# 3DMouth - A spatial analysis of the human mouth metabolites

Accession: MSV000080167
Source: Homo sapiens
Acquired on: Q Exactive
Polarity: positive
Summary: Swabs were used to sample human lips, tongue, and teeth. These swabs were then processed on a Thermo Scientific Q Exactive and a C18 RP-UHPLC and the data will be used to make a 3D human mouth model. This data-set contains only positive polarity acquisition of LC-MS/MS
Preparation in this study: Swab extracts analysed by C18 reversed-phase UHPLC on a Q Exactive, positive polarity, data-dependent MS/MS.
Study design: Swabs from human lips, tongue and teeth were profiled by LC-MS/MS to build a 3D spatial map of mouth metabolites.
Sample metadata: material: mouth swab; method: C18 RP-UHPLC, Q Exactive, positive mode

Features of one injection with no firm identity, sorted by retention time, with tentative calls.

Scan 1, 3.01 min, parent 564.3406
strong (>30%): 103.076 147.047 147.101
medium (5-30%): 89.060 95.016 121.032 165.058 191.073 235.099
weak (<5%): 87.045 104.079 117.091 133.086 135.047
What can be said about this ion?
Best ion formula, uncertain: C24H54NO11S+. Confidence 0.86.
Peaks: 87.045 C4H7O2+; 89.060 C4H9O2+; 95.016 C2H7O2S+; 103.076 C5H11O2+; 117.091 C6H13O2+; 121.032 C4H9O2S+; 135.047 C5H11O2S+; 147.047 C6H11O2S+; 147.101 C7H15O3+; 165.058 C6H13O3S+; 191.073 C8H15O3S+; 235.099 C10H19O4S+

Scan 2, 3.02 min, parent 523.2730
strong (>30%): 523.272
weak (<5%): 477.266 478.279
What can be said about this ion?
C22H44NaO12+; most likely C22H44O12 as [M+Na]+. No structure assigned. Likely class: Carboxylic acids and derivatives. This ion alone may not settle the call. Confidence 0.88.
Peaks: 477.266 C21H42NaO10+ loss of CH2O2; 523.272 precursor

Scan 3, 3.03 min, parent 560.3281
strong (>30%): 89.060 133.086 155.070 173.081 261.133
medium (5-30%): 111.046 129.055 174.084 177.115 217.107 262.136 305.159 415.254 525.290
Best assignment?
Tentatively O=C(O)CCCCC(=O)OCCOCCOCCOCCOCCOCCOCCOCCOCCO or a related isomer (C24H46O13, [M+NH4]+). Confidence 0.51.
Ranked candidates for C24H46O13 [M+NH4]+: O=C(O)CCCCC(=O)OCCOCCOCCOCCOCCOCCOCCOCCOCCO (41%); other (59%)
Peaks: 89.060 C4H9O2+; 129.055 C6H9O3+; 173.081 C8H13O4+; 217.107 C10H17O5+; 261.133 C12H21O6+; 305.159 C14H25O7+; 415.254 C18H39O10+; 525.290 C24H45O12+ loss of H2O + NH3

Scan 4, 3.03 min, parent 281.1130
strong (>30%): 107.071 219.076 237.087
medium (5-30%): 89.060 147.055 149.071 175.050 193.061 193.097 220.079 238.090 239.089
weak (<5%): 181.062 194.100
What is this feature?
Best ion formula, uncertain: C13H17N2O5+. A better scan would help confirm this. Confidence 0.88.
Ranked candidates: Cc1ccc(NC(=O)OCCO)cc1NC(=O)OCCO as [M+H-H2O]+ (27%); C=COC(=O)Nc1cc(NC(=O)OCCO)ccc1C as [M+H]+ (in silico) (3%); other (70%)
Peaks: 89.060 C4H9O2+; 107.071 C4H11O3+; 147.055 C8H7N2O+; 149.071 C8H9N2O+; 175.050 C9H7N2O2+; 193.061 C9H9N2O3+ loss of C4H8O2; 193.097 C10H13N2O2+ loss of C3H4O3; 219.076 C11H11N2O3+ loss of C2H6O2; 237.087 C11H13N2O4+ loss of C2H4O

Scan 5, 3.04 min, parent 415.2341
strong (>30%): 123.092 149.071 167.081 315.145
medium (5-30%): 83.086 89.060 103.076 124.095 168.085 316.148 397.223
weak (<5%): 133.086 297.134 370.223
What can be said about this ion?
Best ion formula, uncertain: C22H31N4O4+. Confidence 0.78.
Peaks: 83.086 C6H11+; 103.076 C5H11O2+; 123.092 C7H11N2+; 149.071 C8H9N2O+; 167.081 C8H11N2O2+; 297.134 C16H17N4O2+; 315.145 C16H19N4O3+; 397.223 C22H29N4O3+ loss of H2O

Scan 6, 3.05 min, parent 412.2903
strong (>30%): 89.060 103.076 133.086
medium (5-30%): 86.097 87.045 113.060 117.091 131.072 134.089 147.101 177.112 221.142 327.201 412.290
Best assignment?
Best ion formula, uncertain: C19H42NO8+. Confidence 0.76.
Peaks: 87.045 C4H7O2+; 89.060 C4H9O2+; 103.076 C5H11O2+; 113.060 C6H9O2+; 117.091 C6H13O2+; 147.101 C7H15O3+; 177.112 C8H17O4+; 327.201 C14H31O8+ loss of C5H11N; 412.290 precursor

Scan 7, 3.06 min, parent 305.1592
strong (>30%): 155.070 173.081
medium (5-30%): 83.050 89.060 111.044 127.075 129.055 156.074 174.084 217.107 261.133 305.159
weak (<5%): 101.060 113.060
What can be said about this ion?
C14H25O7+; most likely C14H24O7 as [M+H]+. No structure assigned. Confidence 0.87.
Ranked candidates: 1,4,7,10,13-pentaoxacyclononadecane-14,19-dione, O=C1CCCCC(=O)OCCOCCOCCOCCO1 as [M+H]+ (37%); bis[2-(2-hydroxyethoxy)ethyl] hexanedioate, O=C(CCCCC(=O)OCCOCCO)OCCOCCO as [M+H-H2O]+ (8%); other (55%)
Peaks: 83.050 C5H7O+; 89.060 C4H9O2+; 101.060 C5H9O2+; 111.044 C6H7O2+; 127.075 C7H11O2+; 129.055 C6H9O3+; 173.081 C8H13O4+; 217.107 C10H17O5+ loss of C4H8O2; 261.133 C12H21O6+ loss of C2H4O; 305.159 precursor

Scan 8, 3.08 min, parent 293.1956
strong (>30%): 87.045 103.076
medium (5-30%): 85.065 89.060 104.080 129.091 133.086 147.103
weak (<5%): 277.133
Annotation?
C14H29O6+; most likely C14H28O6 as [M+H]+. No structure assigned. Confidence 0.84.
Ranked candidates for C14H28O6 [M+H]+: C=CCOCCOCCOCCOCCOCCOC (47%); 2,12-dimethyl-1,4,7,10,13,16-hexaoxacyclooctadecane, CC1COCCOCCOCC(C)OCCOCCO1 (3%); other (50%)
Peaks: 85.065 C5H9O+; 87.045 C4H7O2+; 89.060 C4H9O2+; 103.076 C5H11O2+; 129.091 C7H13O2+
